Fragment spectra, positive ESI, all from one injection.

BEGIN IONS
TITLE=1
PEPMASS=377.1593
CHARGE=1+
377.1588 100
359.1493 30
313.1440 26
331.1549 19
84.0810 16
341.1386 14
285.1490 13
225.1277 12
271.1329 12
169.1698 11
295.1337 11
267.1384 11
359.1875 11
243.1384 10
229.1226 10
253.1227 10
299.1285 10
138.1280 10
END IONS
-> Precursor loses H2O to 359.1493, 2 H2O to 341.1386, CH2O2 to 331.1549, CH2O2 + H2O to 313.1440. Fragments with one fitting formula: 169.1698 C10H21N2+, 138.1280 C9H16N+, 84.0810 C5H10N+. Elutes at 5.8 min.

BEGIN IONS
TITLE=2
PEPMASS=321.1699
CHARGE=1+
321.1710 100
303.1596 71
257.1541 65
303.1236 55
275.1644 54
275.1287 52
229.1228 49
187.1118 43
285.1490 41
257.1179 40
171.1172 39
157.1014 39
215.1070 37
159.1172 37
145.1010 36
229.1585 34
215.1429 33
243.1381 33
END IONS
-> Ion C18H25O5+, likely [M+H]+ of C18H24O5; structure open. Elutes at 5.8 min.
Peak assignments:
  145.1010: C11H13+ loss of C7H12O5
  157.1014: C12H13+ loss of C6H12O5
  159.1172: C12H15+ loss of C6H10O5
  171.1172: C13H15+ loss of C5H10O5
  187.1118: C13H15O+ loss of C5H10O4
  215.1070: C14H15O2+ loss of C4H10O3
  215.1429: C15H19O+ loss of C3H6O4
  229.1228: C15H17O2+ loss of C3H8O3
  229.1585: C16H21O+ loss of C2H4O4
  243.1381: C16H19O2+ loss of C2H6O3
  257.1179: C16H17O3+ loss of C2H8O2
  257.1541: C17H21O2+ loss of CH2O2 + H2O
  275.1287: C16H19O4+ loss of C2H6O
  275.1644: C17H23O3+ loss of CH2O2
  285.1490: C18H21O3+ loss of 2 H2O
  303.1596: C18H23O4+ loss of H2O
  321.1710: C18H25O5+ precursor

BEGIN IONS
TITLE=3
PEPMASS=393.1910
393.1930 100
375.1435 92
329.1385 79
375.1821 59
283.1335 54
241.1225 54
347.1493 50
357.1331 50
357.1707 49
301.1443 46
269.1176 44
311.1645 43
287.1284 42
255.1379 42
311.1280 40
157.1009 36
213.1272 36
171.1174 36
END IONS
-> Ion C21H29O7+, likely [M+H]+ of C21H28O7; structure open. Elutes at 5.8 min.
Peak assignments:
  157.1009: C12H13+
  171.1174: C13H15+
  213.1272: C15H17O+ loss of C6H12O6
  241.1225: C16H17O2+ loss of C5H12O5
  255.1379: C17H19O2+ loss of C4H10O5
  283.1335: C18H19O3+ loss of C3H10O4
  287.1284: C17H19O4+ loss of C4H10O3
  301.1443: C18H21O4+ loss of C3H8O3
  311.1280: C19H19O4+ loss of C2H10O3
  311.1645: C20H23O3+ loss of CH6O4
  329.1385: C19H21O5+ loss of C2H8O2
  347.1493: C19H23O6+ loss of C2H6O
  357.1707: C21H25O5+ loss of 2 H2O
  393.1930: C21H29O7+ precursor

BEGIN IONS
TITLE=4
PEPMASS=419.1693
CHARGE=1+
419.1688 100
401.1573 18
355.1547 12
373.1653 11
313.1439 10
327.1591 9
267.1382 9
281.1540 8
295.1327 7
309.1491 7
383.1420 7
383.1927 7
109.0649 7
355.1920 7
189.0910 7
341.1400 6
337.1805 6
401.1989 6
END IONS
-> Likely metal adduct ion. Elutes at 5.8 min.

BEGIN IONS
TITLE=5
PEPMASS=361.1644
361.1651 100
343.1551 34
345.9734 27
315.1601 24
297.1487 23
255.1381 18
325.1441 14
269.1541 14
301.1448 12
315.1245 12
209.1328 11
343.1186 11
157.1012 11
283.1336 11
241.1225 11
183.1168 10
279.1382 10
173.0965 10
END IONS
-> Ion C20H25O6+, likely [M+H]+ of C20H24O6; structure open. Elutes at 5.8 min.
Peak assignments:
  157.1012: C12H13+
  173.0965: C12H13O+ loss of C8H12O5
  183.1168: C14H15+ loss of C6H10O6
  209.1328: C16H17+ loss of C4H8O6
  241.1225: C16H17O2+ loss of C4H8O4
  255.1381: C17H19O2+ loss of C3H6O4
  269.1541: C18H21O2+ loss of C2H4O4
  279.1382: C19H19O2+ loss of CH6O4
  283.1336: C18H19O3+ loss of C2H6O3
  297.1487: C19H21O3+ loss of CH2O2 + H2O
  315.1601: C19H23O4+ loss of CH2O2
  325.1441: C20H21O4+ loss of 2 H2O
  343.1551: C20H23O5+ loss of H2O
  361.1651: C20H25O6+ precursor

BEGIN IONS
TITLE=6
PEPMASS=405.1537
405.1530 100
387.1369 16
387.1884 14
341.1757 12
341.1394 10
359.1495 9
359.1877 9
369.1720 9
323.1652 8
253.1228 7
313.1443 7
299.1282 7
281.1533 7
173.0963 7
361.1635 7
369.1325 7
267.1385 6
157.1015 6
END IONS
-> Probably not a sample metabolite as such: calcium adduct ion, CaC15H29N2O8+. Elutes at 5.9 min.

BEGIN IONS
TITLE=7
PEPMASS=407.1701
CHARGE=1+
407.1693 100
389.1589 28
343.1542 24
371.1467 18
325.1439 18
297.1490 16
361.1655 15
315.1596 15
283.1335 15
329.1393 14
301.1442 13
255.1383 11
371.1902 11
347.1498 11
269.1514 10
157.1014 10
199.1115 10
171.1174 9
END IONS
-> Ion C21H27O8+, likely [M+H]+ of C21H26O8; structure open. Elutes at 5.9 min.
Peak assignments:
  157.1014: C12H13+
  171.1174: C13H15+
  199.1115: C14H15O+
  255.1383: C17H19O2+ loss of C4H8O6
  283.1335: C18H19O3+ loss of C3H8O5
  297.1490: C19H21O3+ loss of C2H6O5
  301.1442: C18H21O4+ loss of C3H6O4
  315.1596: C19H23O4+ loss of C2H4O4
  325.1439: C20H21O4+ loss of CH6O4
  329.1393: C19H21O5+ loss of C2H6O3
  343.1542: C20H23O5+ loss of CH2O2 + H2O
  347.1498: C19H23O6+ loss of C2H4O2
  361.1655: C20H25O6+ loss of CH2O2
  389.1589: C21H25O7+ loss of H2O
  407.1693: C21H27O8+ precursor

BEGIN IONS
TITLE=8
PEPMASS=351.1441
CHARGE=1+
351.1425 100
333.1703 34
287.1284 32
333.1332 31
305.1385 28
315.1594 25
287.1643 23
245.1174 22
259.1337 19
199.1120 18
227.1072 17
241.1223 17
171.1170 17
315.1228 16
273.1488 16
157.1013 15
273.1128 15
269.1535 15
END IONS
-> Ion C18H23O7+, likely [M+H]+ of C18H22O7; structure open. Elutes at 5.9 min.
Peak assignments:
  157.1013: C12H13+ loss of C6H10O7
  171.1170: C13H15+ loss of C5H8O7
  199.1120: C14H15O+ loss of C4H8O6
  227.1072: C15H15O2+ loss of C3H8O5
  241.1223: C16H17O2+ loss of C2H6O5
  245.1174: C15H17O3+ loss of C3H6O4
  259.1337: C16H19O3+ loss of C2H4O4
  273.1128: C16H17O4+ loss of C2H6O3
  273.1488: C17H21O3+ loss of CH2O4
  287.1284: C17H19O4+ loss of CH2O2 + H2O
  305.1385: C17H21O5+ loss of CH2O2
  315.1228: C18H19O5+ loss of 2 H2O
  333.1332: C18H21O6+ loss of H2O
  351.1425: C18H23O7+ precursor

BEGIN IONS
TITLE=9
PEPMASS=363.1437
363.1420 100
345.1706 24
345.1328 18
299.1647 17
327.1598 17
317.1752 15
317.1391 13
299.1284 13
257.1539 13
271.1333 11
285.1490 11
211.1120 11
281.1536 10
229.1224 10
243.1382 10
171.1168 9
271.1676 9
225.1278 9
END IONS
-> Ion C19H23O7+, likely [M+H]+ of C19H22O7; structure open. Elutes at 5.9 min.
Peak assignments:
  171.1168: C13H15+ loss of C6H8O7
  211.1120: C15H15O+ loss of C4H8O6
  225.1278: C16H17O+ loss of C3H6O6
  229.1224: C15H17O2+ loss of C4H6O5
  243.1382: C16H19O2+ loss of C3H4O5
  257.1539: C17H21O2+ loss of C2H2O5
  271.1333: C17H19O3+ loss of C2H4O4
  285.1490: C18H21O3+ loss of CH2O4
  299.1284: C18H19O4+ loss of CH2O2 + H2O
  317.1391: C18H21O5+ loss of CH2O2
  345.1328: C19H21O6+ loss of H2O
  363.1420: C19H23O7+ precursor

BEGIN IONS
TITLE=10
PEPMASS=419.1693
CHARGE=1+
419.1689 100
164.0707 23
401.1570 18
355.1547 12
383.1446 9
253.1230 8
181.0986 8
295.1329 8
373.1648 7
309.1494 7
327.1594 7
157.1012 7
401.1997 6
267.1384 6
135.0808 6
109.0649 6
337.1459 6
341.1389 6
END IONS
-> Ion formula probably C22H27O8+. Elutes at 5.9 min.
Peak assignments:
  109.0649: C7H9O+
  135.0808: C9H11O+
  157.1012: C12H13+
  253.1230: C17H17O2+ loss of C5H10O6
  267.1384: C18H19O2+ loss of C4H8O6
  295.1329: C19H19O3+ loss of C3H8O5
  309.1494: C20H21O3+ loss of C2H6O5
  327.1594: C20H23O4+ loss of C2H4O4
  341.1389: C20H21O5+ loss of C2H6O3
  355.1547: C21H23O5+ loss of CH2O2 + H2O
  373.1648: C21H25O6+ loss of CH2O2
  419.1689: C22H27O8+ precursor

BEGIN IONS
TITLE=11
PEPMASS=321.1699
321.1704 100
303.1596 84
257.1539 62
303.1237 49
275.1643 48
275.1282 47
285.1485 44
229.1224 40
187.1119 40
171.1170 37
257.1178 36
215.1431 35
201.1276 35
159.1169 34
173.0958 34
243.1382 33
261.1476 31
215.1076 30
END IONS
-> Ion C18H25O5+, likely [M+H]+ of C18H24O5; structure open. Elutes at 6.0 min.
Peak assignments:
  159.1169: C12H15+ loss of C6H10O5
  171.1170: C13H15+ loss of C5H10O5
  173.0958: C12H13O+ loss of C6H12O4
  187.1119: C13H15O+ loss of C5H10O4
  201.1276: C14H17O+ loss of C4H8O4
  215.1076: C14H15O2+ loss of C4H10O3
  215.1431: C15H19O+ loss of C3H6O4
  229.1224: C15H17O2+ loss of C3H8O3
  243.1382: C16H19O2+ loss of C2H6O3
  257.1178: C16H17O3+ loss of C2H8O2
  257.1539: C17H21O2+ loss of CH2O2 + H2O
  275.1282: C16H19O4+ loss of C2H6O
  275.1643: C17H23O3+ loss of CH2O2
  285.1485: C18H21O3+ loss of 2 H2O
  303.1596: C18H23O4+ loss of H2O
  321.1704: C18H25O5+ precursor

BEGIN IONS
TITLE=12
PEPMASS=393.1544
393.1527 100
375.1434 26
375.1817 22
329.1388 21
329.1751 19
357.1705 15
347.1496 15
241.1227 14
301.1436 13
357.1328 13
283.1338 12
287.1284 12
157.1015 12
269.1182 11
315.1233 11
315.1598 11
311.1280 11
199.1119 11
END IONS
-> Ion C20H25O8+, likely [M+H]+ of C20H24O8; structure open. Elutes at 6.0 min.
Peak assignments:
  157.1015: C12H13+
  199.1119: C14H15O+ loss of C6H10O7
  241.1227: C16H17O2+ loss of C4H8O6
  269.1182: C17H17O3+ loss of C3H8O5
  283.1338: C18H19O3+ loss of C2H6O5
  287.1284: C17H19O4+ loss of C3H6O4
  301.1436: C18H21O4+ loss of C2H4O4
  311.1280: C19H19O4+ loss of CH6O4
  315.1233: C18H19O5+ loss of C2H6O3
  315.1598: C19H23O4+ loss of CH2O4
  329.1388: C19H21O5+ loss of CH2O2 + H2O
  347.1496: C19H23O6+ loss of CH2O2
  357.1328: C20H21O6+ loss of 2 H2O
  375.1434: C20H23O7+ loss of H2O
  393.1527: C20H25O8+ precursor

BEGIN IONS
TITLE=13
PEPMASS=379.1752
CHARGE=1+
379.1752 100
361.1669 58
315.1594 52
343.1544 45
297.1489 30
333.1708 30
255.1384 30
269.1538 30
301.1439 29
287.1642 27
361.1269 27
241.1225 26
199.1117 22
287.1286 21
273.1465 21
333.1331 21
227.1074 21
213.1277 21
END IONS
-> Ion C20H27O7+, likely [M+H]+ of C20H26O7; structure open. Elutes at 6.0 min.
Peak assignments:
  199.1117: C14H15O+ loss of C6H12O6
  213.1277: C15H17O+ loss of C5H10O6
  227.1074: C15H15O2+ loss of C5H12O5
  241.1225: C16H17O2+ loss of C4H10O5
  255.1384: C17H19O2+ loss of C3H8O5
  269.1538: C18H21O2+ loss of C2H6O5
  287.1286: C17H19O4+ loss of C3H8O3
  287.1642: C18H23O3+ loss of C2H4O4
  297.1489: C19H21O3+ loss of CH6O4
  301.1439: C18H21O4+ loss of C2H6O3
  315.1594: C19H23O4+ loss of CH2O2 + H2O
  333.1331: C18H21O6+ loss of C2H6O
  333.1708: C19H25O5+ loss of CH2O2
  343.1544: C20H23O5+ loss of 2 H2O
  379.1752: C20H27O7+ precursor

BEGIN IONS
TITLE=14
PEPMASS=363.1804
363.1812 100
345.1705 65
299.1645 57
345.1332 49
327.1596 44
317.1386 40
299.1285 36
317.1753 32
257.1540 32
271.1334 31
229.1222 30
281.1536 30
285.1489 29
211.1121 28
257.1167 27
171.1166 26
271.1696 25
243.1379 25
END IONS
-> Ion C20H27O6+, likely [M+H]+ of C20H26O6; structure open. Elutes at 6.0 min.
Peak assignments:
  171.1166: C13H15+ loss of C7H12O6
  211.1121: C15H15O+ loss of C5H12O5
  229.1222: C15H17O2+ loss of C5H10O4
  243.1379: C16H19O2+ loss of C4H8O4
  257.1167: C16H17O3+ loss of C4H10O3
  257.1540: C17H21O2+ loss of C3H6O4
  271.1334: C17H19O3+ loss of C3H8O3
  271.1696: C18H23O2+ loss of C2H4O4
  281.1536: C19H21O2+ loss of CH6O4
  285.1489: C18H21O3+ loss of C2H6O3
  299.1285: C18H19O4+ loss of C2H8O2
  299.1645: C19H23O3+ loss of CH2O2 + H2O
  317.1386: C18H21O5+ loss of C2H6O
  317.1753: C19H25O4+ loss of CH2O2
  327.1596: C20H23O4+ loss of 2 H2O
  345.1705: C20H25O5+ loss of H2O
  363.1812: C20H27O6+ precursor

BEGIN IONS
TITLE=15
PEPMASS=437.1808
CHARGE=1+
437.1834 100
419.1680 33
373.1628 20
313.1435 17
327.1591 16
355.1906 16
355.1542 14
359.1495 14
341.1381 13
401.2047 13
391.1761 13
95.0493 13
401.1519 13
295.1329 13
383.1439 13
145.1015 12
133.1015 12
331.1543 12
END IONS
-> Ion C22H29O9+, likely [M+H]+ of C22H28O9; structure open. Elutes at 6.0 min.
Peak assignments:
  95.0493: C6H7O+
  133.1015: C10H13+
  145.1015: C11H13+
  295.1329: C19H19O3+ loss of C3H10O6
  313.1435: C19H21O4+ loss of C3H8O5
  327.1591: C20H23O4+ loss of C2H6O5
  331.1543: C19H23O5+ loss of C3H6O4
  341.1381: C20H21O5+ loss of C2H8O4
  355.1542: C21H23O5+ loss of CH6O4
  359.1495: C20H23O6+ loss of C2H6O3
  391.1761: C21H27O7+ loss of CH2O2
  437.1834: C22H29O9+ precursor

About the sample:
Source given for the study: environmental samples
MS platform: Q Exactive
Preparation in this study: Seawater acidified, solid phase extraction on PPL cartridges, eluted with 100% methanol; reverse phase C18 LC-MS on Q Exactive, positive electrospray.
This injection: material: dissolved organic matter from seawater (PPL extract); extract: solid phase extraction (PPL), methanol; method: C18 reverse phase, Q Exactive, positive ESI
Data set: Lab ETNP 2017 and 2018
Tags: DOM, marine metabolomes
Accession: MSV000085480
